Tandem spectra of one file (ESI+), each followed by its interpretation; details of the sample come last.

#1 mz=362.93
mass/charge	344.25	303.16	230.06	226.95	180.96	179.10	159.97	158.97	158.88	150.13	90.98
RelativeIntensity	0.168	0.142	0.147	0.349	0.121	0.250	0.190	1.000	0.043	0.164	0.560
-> Reads as inorganic or metal-containing ion. Observed at 11.5 min.

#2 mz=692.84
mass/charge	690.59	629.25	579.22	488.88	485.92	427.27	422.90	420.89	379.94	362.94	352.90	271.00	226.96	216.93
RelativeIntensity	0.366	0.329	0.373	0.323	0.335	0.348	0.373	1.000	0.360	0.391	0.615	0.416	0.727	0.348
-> Reads as inorganic or metal-containing ion. Observed at 11.5 min.

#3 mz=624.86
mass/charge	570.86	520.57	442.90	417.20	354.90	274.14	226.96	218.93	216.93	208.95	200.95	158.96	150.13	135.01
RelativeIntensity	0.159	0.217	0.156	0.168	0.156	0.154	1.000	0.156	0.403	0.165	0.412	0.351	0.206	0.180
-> Reads as inorganic or metal-containing ion. Observed at 11.5 min.

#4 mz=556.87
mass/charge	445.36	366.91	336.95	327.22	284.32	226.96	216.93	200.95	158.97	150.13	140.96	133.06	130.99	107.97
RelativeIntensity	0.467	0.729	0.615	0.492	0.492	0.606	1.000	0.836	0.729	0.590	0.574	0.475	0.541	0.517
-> Reads as inorganic or metal-containing ion. Observed at 11.5 min.

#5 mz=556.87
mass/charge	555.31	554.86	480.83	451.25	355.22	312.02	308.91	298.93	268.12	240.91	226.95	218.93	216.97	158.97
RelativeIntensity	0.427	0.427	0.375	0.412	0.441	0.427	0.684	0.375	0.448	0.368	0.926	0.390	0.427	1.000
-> Reads as inorganic or metal-containing ion. Observed at 11.5 min.

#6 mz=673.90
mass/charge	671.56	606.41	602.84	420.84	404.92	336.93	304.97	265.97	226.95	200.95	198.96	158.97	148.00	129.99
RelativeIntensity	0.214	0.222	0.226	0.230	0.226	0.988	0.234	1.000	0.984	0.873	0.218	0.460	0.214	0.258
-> Reads as inorganic or metal-containing ion. Observed at 11.6 min.

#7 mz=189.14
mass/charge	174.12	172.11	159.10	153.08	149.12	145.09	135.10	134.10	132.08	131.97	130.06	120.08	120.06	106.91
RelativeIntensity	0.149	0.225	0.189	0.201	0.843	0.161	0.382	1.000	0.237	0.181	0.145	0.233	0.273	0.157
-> Tentative composition C12H17N2+. A better scan would help confirm this. Observed at 11.6 min.

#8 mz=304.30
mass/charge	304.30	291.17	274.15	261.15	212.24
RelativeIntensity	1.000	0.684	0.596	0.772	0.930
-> [M]+ of C21H38N; a weak lead is Benzododecinium, CCCCCCCCCCCC[N+](C)(C)Cc1ccccc1 or something close to it. Observed at 11.6 min.

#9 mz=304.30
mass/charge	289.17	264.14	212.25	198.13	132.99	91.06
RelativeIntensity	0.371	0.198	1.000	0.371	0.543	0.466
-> Tentative composition C21H38N+. A better scan would help confirm this. Observed at 11.7 min.

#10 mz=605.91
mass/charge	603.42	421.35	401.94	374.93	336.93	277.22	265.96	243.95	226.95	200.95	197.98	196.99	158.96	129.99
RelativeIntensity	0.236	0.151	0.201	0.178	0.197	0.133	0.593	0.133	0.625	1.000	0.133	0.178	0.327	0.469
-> Reads as inorganic or metal-containing ion. Observed at 11.7 min.

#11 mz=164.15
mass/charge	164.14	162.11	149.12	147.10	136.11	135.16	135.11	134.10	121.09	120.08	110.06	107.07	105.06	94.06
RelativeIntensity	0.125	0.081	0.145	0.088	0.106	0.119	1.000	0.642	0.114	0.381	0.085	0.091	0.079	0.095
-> C11H18N+; most likely C11H17N as [M+H]+. No structure assigned. Observed at 11.7 min.

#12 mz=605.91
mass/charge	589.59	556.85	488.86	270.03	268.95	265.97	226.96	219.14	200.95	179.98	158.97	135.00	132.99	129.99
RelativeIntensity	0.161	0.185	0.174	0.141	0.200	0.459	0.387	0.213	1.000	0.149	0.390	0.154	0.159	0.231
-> Reads as inorganic or metal-containing ion. Observed at 11.7 min.

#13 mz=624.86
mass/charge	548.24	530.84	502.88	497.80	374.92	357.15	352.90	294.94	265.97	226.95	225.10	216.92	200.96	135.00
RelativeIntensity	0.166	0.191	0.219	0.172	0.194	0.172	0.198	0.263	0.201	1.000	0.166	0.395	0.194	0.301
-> Reads as inorganic or metal-containing ion. Observed at 11.8 min.

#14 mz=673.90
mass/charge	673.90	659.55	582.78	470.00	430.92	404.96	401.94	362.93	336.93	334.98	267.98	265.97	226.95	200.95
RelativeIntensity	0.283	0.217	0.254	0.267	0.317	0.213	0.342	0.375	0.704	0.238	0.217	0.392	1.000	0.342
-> Reads as inorganic or metal-containing ion. Observed at 11.8 min.

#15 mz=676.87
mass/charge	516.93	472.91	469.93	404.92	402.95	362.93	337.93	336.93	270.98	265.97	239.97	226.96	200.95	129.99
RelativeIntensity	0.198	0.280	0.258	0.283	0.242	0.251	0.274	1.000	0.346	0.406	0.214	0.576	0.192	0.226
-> Reads as inorganic or metal-containing ion. Observed at 11.9 min.

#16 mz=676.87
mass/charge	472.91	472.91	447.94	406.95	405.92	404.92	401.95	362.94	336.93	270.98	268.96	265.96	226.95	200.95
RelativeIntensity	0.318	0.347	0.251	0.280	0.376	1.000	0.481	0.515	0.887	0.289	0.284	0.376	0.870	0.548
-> Reads as inorganic or metal-containing ion. Observed at 11.9 min.

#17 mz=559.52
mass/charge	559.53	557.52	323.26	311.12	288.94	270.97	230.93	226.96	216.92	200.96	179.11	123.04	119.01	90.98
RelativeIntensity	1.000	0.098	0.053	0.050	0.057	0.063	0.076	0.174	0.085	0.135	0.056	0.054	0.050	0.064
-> Reads as inorganic or metal-containing ion. Observed at 12.0 min.

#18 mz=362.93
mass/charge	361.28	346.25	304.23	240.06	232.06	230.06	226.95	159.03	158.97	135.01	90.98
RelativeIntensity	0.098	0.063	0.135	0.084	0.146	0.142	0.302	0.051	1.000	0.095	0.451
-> Reads as inorganic or metal-containing ion. Observed at 12.1 min.

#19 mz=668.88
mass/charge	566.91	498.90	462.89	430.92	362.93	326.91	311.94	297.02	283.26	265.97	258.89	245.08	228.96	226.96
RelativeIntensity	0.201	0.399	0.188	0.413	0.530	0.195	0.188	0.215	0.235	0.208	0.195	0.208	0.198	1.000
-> Reads as inorganic or metal-containing ion. Observed at 12.1 min.

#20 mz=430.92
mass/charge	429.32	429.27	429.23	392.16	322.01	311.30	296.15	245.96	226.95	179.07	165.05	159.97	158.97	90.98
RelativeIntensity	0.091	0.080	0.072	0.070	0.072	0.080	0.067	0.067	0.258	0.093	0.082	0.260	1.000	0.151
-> Reads as inorganic or metal-containing ion. Observed at 12.1 min.

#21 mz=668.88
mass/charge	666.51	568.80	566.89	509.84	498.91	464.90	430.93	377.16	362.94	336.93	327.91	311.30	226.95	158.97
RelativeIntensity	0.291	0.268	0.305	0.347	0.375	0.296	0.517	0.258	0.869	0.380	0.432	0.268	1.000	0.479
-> Reads as inorganic or metal-containing ion. Observed at 12.1 min.

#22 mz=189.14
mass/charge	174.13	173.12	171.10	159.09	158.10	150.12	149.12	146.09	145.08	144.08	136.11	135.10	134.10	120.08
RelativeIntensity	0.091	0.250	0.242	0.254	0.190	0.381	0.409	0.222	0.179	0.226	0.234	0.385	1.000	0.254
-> Tentative composition C12H17N2+. A better scan would help confirm this. Observed at 12.1 min.

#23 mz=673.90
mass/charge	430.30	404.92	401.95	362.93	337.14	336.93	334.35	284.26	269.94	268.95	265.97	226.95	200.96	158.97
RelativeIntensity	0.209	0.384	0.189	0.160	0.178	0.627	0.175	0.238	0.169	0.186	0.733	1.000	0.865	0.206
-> Reads as inorganic or metal-containing ion. Observed at 12.2 min.

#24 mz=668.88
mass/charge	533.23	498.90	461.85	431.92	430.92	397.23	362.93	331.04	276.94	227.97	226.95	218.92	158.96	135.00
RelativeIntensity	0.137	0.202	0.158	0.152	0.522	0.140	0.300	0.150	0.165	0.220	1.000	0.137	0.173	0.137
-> Reads as inorganic or metal-containing ion. Observed at 12.3 min.

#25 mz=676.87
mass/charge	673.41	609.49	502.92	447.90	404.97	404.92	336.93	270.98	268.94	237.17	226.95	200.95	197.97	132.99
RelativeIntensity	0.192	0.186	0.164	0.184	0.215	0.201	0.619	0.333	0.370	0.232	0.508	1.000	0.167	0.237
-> Reads as inorganic or metal-containing ion. Observed at 12.3 min.

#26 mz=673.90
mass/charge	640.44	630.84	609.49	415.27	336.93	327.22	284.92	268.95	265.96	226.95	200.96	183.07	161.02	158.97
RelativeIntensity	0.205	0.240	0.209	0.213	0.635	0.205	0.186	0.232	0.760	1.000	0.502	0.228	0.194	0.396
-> Reads as inorganic or metal-containing ion. Observed at 12.3 min.

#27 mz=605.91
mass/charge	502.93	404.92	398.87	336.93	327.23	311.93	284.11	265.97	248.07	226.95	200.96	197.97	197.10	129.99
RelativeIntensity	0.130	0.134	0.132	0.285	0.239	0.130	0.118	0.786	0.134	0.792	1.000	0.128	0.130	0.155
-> Reads as inorganic or metal-containing ion. Observed at 12.3 min.

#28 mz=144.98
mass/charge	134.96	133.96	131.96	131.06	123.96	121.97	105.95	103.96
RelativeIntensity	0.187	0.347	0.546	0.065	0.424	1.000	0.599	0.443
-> Reads as inorganic or metal-containing ion. Observed at 12.3 min.

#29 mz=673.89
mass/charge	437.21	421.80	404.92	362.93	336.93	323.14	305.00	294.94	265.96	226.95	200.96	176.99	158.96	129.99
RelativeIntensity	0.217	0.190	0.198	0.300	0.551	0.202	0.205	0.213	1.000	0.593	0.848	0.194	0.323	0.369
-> Reads as inorganic or metal-containing ion. Observed at 12.4 min.
